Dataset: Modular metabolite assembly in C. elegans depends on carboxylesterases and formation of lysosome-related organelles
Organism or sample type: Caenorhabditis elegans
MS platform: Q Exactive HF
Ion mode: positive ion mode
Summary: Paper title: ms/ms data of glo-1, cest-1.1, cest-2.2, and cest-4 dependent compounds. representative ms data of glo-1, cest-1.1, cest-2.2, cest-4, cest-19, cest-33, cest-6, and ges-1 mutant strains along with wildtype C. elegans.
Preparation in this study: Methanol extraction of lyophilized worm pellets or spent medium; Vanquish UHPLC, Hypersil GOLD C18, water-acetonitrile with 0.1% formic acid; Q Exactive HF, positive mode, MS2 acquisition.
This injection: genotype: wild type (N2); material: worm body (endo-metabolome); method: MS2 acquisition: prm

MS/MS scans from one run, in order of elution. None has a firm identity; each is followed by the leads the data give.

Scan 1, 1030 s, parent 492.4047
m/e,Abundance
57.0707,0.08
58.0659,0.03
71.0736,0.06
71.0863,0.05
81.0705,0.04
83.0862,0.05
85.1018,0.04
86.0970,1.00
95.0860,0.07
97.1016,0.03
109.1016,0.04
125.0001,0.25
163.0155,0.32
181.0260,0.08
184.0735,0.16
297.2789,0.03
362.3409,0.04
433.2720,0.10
Ion formula probably C30H54NO4+. The call may need more than this one scan. Estimated probability 0.64.
Peak formulas, by exact mass: 95.0860 = C7H11+; 85.1018 = C6H13+; 83.0862 = C6H11+; 71.0863 = C5H11+; 57.0707 = C4H9+

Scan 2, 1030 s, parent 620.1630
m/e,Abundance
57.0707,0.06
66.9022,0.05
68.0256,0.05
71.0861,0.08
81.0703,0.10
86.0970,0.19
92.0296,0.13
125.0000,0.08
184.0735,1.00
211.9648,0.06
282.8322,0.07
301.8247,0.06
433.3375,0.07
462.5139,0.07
By mass alone: 86.0970 C5H12N+, 81.0703 C6H9+, 71.0861 C5H11+, 57.0707 C4H9+.

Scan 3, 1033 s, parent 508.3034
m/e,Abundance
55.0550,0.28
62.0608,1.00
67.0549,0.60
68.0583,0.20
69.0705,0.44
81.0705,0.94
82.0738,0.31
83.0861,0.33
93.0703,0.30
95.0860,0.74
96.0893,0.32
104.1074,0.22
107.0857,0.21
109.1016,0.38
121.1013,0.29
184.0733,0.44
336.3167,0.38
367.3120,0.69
Ion formula probably C24H47NO8P+. Likely class: Glycerophospholipids. Estimated probability 0.57.
Peak formulas, by exact mass: 121.1013 = C9H13+; 109.1016 = C8H13+; 107.0857 = C8H11+; 104.1074 = C5H14NO+; 95.0860 = C7H11+; 93.0703 = C7H9+; 83.0861 = C6H11+; 81.0705 = C6H9+; 69.0705 = C5H9+; 67.0549 = C5H7+; 62.0608 = C2H8NO+; 55.0550 = C4H7+

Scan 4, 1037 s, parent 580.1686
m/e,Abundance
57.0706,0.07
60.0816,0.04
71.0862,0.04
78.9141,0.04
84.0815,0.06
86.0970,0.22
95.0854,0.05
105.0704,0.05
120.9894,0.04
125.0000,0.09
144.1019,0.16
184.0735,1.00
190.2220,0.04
By mass alone: 86.0970 C5H12N+, 84.0815 C5H10N+, 57.0706 C4H9+. Formula candidates: C30H27N3NaO8+, score 0.29.

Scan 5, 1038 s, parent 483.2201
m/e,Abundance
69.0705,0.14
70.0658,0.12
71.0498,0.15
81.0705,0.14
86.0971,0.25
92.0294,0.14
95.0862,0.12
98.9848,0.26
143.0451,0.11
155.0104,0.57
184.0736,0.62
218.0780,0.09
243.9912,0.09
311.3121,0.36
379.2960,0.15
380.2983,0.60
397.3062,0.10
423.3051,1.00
By mass alone: 143.0451 C5H7N2O3+, 95.0862 C7H11+, 86.0971 C5H12N+, 81.0705 C6H9+, 71.0498 C4H7O+, 70.0658 C4H8N+, 69.0705 C5H9+.

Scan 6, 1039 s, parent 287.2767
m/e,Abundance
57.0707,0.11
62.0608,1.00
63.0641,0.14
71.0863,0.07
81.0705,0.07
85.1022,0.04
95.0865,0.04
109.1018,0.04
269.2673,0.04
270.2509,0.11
Neutral losses: NH3 to 270.2509. By mass alone: 81.0705 C6H9+, 71.0863 C5H11+, 62.0608 C2H8NO+, 57.0707 C4H9+.

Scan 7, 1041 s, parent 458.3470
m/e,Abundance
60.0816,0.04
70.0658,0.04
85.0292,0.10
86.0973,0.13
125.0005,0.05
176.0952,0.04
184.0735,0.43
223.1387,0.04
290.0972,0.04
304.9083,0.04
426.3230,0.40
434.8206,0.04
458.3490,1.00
Neutral losses: CH4O to 426.3230. By mass alone: 86.0973 C5H12N+, 85.0292 C4H5O2+, 70.0658 C4H8N+.

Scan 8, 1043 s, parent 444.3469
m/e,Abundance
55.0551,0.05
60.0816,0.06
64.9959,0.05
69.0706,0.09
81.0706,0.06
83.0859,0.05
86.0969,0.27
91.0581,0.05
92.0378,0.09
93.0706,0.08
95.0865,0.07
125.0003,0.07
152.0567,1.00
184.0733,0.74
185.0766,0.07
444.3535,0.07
By mass alone: 93.0706 C7H9+, 86.0969 C5H12N+, 83.0859 C6H11+, 81.0706 C6H9+, 69.0706 C5H9+.

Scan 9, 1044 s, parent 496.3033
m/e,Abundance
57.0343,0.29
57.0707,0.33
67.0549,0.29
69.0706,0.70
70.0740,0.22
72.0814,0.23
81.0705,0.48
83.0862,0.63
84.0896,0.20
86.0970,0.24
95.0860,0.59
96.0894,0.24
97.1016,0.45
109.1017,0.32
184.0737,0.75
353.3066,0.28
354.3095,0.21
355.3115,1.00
Ion C23H47NO8P+, likely [M+H]+ of C23H46NO8P; structure open. Likely class: Glycerophospholipids. Estimated probability 0.84.
Peak formulas, by exact mass: 353.3066 = C22H41O3+; 109.1017 = C8H13+; 97.1016 = C7H13+; 95.0860 = C7H11+; 86.0970 = C5H12N+; 83.0862 = C6H11+; 81.0705 = C6H9+; 72.0814 = C4H10N+; 69.0706 = C5H9+; 67.0549 = C5H7+; 57.0707 = C4H9+; 57.0343 = C3H5O+

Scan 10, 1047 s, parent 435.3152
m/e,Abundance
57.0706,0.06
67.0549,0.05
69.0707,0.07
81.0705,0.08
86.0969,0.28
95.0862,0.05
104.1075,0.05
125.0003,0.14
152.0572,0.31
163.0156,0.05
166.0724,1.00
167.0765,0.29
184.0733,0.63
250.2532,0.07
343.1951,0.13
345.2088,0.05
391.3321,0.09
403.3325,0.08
By mass alone: 95.0862 C7H11+, 86.0969 C5H12N+, 81.0705 C6H9+, 67.0549 C5H7+, 57.0706 C4H9+.

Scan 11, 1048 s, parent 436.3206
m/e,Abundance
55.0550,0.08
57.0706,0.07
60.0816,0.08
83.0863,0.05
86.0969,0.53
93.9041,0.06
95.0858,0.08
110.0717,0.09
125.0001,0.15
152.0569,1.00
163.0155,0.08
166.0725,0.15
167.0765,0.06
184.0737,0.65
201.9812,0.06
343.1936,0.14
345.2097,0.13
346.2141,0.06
By mass alone: 166.0725 C6H8N5O+, 110.0717 C5H8N3+, 95.0858 C7H11+, 86.0969 C5H12N+, 57.0706 C4H9+, 55.0550 C4H7+.

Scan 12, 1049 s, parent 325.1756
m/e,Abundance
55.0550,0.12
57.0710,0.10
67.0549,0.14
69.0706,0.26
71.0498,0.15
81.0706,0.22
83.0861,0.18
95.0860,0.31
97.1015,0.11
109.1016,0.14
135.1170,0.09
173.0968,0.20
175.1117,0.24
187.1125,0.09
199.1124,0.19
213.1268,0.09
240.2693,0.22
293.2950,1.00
Ion formula probably C16H25N2O5+. The call may need more than this one scan. Estimated probability 0.69.
Peak formulas, by exact mass: 199.1124 = C14H15O+; 187.1125 = C13H15O+; 175.1117 = C12H15O+; 173.0968 = C12H13O+; 135.1170 = C10H15+; 109.1016 = C8H13+; 97.1015 = C7H13+; 95.0860 = C7H11+; 83.0861 = C6H11+; 81.0706 = C6H9+; 71.0498 = C4H7O+; 69.0706 = C5H9+; 67.0549 = C5H7+; 57.0710 = C4H9+; 55.0550 = C4H7+

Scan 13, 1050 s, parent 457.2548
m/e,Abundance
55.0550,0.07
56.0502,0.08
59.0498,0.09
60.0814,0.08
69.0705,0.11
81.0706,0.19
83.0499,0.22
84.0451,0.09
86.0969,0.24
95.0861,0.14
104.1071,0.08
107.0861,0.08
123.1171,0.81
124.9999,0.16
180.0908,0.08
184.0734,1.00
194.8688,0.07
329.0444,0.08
By mass alone: 123.1171 C9H15+, 107.0861 C8H11+, 104.1071 C5H14NO+, 95.0861 C7H11+, 86.0969 C5H12N+, 84.0451 C4H6NO+, 83.0499 C5H7O+, 81.0706 C6H9+, 69.0705 C5H9+, 60.0814 C3H10N+, 59.0498 C3H7O+, 56.0502 C3H6N+, 55.0550 C4H7+. Formula candidates: C22H37N2O8+, score 0.27.

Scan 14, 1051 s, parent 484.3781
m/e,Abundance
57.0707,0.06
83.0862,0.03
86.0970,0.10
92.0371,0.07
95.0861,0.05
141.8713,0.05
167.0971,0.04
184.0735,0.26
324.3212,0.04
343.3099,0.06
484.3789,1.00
By mass alone: 95.0861 C7H11+, 86.0970 C5H12N+, 83.0862 C6H11+.

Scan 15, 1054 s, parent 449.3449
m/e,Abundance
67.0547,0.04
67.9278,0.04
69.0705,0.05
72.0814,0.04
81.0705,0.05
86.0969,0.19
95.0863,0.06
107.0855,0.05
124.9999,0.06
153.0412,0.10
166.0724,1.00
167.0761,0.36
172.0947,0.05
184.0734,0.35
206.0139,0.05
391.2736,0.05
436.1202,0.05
By mass alone: 95.0863 C7H11+, 86.0969 C5H12N+, 81.0705 C6H9+.
